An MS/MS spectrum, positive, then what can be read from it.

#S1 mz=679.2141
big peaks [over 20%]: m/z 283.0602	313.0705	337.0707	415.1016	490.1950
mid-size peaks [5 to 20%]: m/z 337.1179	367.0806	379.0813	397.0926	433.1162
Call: Candidate ion formulas, none certain: C34H35N2O13+, score 0.20. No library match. Eluted at 2.9 min.

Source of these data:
Organism or sample type: Cucumis melo
Acquired on: Q Exactive
This injection: material: stem 2; treatment: Bacillus FZB42
Title: bacterized plants
Accession: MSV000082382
